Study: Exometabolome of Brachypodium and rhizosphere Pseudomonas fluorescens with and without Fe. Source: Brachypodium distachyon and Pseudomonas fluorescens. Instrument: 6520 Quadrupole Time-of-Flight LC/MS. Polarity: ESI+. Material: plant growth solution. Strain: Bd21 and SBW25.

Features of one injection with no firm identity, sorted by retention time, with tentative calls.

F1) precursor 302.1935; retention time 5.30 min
{"peak_list": [[302.193,22,"C15H28NO5+ (precursor)"],[230.888,8],[226.860,9],[184.165,8],[170.110,8],[128.108,8],[123.114,52],[121.098,7],[102.090,100,"C5H12NO+"],[84.080,8,"C5H10N+"],[79.052,8],[62.058,8]]}
Annotation?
Likely formula C15H27NO5 ([M+H]+, ion C15H28NO5+). A better scan would help confirm this.
Candidates for C15H27NO5 [M+H]+, with the chance of each: CC1(C)CC(OC(=O)CCC(=O)O)CC(C)(C)N1CCO: 0.16; not listed: 0.84

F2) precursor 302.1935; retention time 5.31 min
{"peak_list": [[249.896,7],[194.850,14],[185.058,15],[145.142,6],[128.061,14,"C10H8+•"],[102.133,5],[102.090,100,"C5H12NO+"],[85.064,14,"C5H9O+"],[84.079,24,"C5H10N+"],[82.071,27],[82.026,14],[81.069,55,"C6H9+"],[67.052,8],[58.064,26,"C3H8N+"],[55.056,14]]}
Which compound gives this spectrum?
Likely formula C15H27NO5 ([M+H]+, ion C15H28NO5+).
Candidates for C15H27NO5 [M+H]+, with the chance of each: CC1(C)CC(OC(=O)CCC(=O)O)CC(C)(C)N1CCO: 0.14; CCON1C(C)(C)CC(OC(=O)CCC(=O)O)CC1(C)C: 0.04; not listed: 0.82

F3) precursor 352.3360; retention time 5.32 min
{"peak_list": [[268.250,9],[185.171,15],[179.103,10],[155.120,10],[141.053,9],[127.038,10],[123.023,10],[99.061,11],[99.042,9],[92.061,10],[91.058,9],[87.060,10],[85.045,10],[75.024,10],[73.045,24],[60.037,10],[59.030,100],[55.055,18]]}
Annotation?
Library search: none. Formula: undetermined. Small ions: 55.055 C4H7+.

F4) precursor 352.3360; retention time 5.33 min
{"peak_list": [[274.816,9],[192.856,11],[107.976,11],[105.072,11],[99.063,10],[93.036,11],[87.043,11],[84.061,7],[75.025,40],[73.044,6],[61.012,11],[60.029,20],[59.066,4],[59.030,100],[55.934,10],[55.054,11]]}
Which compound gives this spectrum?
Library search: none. Formula: undetermined. Small ions: 87.043 C4H7O2+, 55.054 C4H7+.

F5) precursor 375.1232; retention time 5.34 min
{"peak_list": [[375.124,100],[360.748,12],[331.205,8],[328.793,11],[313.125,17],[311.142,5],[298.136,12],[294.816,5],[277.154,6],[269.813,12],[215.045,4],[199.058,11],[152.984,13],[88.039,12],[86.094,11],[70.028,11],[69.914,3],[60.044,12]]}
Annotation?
Ion formula probably C14H24NaO10+. A better scan would help confirm this.

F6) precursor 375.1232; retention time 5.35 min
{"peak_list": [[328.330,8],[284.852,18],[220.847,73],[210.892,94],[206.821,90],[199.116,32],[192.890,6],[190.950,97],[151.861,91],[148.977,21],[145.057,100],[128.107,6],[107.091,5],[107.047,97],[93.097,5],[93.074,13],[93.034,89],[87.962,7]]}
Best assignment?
Ion formula probably C14H24NaO10+. A better scan would help confirm this. Much of the strong signal is not assigned to this ion.

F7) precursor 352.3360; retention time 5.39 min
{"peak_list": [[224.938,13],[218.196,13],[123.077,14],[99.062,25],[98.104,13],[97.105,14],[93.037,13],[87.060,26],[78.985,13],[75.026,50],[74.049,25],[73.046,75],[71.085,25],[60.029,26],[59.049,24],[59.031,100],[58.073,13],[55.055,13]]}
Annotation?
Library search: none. Formula: undetermined. Small ions: 71.085 C5H11+, 59.049 C3H7O+.

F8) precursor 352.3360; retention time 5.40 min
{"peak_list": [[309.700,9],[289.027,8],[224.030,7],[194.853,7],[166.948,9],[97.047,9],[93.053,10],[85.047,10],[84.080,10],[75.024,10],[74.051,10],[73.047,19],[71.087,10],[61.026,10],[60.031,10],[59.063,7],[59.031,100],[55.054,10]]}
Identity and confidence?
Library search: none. Formula: undetermined. Small ions: 93.053 C3H9O3+, 84.080 C5H10N+, 55.054 C4H7+.

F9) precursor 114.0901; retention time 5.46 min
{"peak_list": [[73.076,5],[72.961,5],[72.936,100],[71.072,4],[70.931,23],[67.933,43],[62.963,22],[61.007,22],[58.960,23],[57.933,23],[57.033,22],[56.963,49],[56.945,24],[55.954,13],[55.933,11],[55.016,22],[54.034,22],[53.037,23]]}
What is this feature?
Ion formula probably C6H12NO+. Much of the strong signal is not assigned to this ion.

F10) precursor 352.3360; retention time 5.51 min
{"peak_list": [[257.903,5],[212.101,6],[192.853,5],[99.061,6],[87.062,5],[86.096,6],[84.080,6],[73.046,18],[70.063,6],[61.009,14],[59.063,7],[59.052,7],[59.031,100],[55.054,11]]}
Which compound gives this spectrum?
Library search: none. Formula: undetermined. Small ions: 86.096 C5H12N+, 84.080 C5H10N+, 55.054 C4H7+.

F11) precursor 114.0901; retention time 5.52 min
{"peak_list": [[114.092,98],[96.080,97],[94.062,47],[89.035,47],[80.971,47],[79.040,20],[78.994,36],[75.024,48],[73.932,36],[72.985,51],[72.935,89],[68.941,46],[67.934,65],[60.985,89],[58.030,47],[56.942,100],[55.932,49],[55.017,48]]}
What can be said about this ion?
Ion formula probably C6H12NO+. Much of the strong signal is not assigned to this ion.

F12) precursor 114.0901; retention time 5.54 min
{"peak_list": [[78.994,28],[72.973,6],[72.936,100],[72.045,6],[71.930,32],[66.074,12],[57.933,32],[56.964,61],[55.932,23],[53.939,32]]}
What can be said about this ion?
Reads as inorganic or metal-containing ion.

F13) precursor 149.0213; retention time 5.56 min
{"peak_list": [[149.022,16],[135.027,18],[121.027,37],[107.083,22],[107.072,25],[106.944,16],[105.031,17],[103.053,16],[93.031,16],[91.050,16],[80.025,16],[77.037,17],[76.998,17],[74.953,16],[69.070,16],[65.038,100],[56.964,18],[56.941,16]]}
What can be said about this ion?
Ion formula probably C8H5O3+. Much of the strong signal is not assigned to this ion.

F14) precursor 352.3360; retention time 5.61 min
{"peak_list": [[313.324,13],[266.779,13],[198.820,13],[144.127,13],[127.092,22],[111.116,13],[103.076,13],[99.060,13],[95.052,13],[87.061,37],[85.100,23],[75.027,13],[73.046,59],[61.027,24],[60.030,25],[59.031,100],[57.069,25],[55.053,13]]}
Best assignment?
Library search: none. Formula: undetermined. Small ions: 111.116 C8H15+, 85.100 C6H13+, 61.027 C2H5O2+, 57.069 C4H9+, 55.053 C4H7+.

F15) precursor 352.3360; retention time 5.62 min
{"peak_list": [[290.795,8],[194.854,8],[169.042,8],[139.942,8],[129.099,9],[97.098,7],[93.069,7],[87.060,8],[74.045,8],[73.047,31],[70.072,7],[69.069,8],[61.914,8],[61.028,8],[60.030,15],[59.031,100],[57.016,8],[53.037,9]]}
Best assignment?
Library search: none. Formula: undetermined. Small ions: 93.069 C7H9+, 69.069 C5H9+, 61.028 C2H5O2+, 53.037 C4H5+.

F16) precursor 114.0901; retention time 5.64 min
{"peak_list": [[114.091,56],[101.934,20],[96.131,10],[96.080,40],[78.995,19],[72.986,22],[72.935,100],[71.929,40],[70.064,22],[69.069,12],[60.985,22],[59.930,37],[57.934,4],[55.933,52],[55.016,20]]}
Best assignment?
Ion formula C6H12NO+; adduct and structure open. A better scan would help confirm this. Much of the strong signal is not assigned to this ion.

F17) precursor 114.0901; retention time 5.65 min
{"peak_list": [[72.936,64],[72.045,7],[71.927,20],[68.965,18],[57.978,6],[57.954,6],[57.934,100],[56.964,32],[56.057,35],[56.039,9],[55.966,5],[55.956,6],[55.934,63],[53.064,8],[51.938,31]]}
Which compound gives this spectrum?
Reads as inorganic or metal-containing ion.

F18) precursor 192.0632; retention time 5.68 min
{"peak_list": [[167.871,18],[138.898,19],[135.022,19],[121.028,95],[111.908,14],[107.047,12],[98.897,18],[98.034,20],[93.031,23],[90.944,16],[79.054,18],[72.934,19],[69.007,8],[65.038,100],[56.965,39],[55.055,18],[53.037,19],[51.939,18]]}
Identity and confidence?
Ion formula probably C10H10NO3+. A better scan would help confirm this.

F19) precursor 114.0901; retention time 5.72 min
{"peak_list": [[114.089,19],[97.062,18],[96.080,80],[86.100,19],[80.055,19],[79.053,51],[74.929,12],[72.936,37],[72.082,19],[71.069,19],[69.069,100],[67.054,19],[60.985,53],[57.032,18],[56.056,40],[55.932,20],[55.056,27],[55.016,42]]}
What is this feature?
Likely formula C6H11NO ([M+H]+, ion C6H12NO+).

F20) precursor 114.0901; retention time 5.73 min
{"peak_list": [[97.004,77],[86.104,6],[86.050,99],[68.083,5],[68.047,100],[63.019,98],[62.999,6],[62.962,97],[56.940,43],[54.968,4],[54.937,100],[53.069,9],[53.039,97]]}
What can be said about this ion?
Ion formula C6H12NO+; adduct and structure open. A better scan would help confirm this. Much of the strong signal is not assigned to this ion.

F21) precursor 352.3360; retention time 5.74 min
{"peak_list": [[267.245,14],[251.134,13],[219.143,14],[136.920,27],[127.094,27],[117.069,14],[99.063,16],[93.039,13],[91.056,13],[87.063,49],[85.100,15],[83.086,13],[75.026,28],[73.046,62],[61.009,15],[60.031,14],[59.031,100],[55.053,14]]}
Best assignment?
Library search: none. Formula: undetermined. Small ions: 117.069 C9H9+, 85.100 C6H13+, 83.086 C6H11+, 55.053 C4H7+.

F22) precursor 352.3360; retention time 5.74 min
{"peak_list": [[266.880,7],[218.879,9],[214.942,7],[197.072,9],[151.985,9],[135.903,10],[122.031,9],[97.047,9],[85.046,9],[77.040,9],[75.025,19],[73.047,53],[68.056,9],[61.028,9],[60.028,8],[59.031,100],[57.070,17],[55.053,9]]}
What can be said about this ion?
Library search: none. Formula: undetermined. Small ions: 61.028 C2H5O2+, 57.070 C4H9+, 55.053 C4H7+.

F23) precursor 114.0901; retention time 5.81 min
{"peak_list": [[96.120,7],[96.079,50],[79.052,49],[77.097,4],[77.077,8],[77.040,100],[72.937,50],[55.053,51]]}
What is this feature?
Ion formula C6H12NO+; adduct and structure open. A better scan would help confirm this.

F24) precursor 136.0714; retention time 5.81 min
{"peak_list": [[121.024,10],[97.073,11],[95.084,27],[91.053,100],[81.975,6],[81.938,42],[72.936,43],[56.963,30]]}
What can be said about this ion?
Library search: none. Formula: undetermined.

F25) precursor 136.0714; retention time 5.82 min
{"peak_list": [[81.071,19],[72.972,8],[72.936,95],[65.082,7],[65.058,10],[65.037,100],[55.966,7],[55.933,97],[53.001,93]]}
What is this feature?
Ion formula probably C6H11NNaO+. Another ion of the same compound would help confirm this.
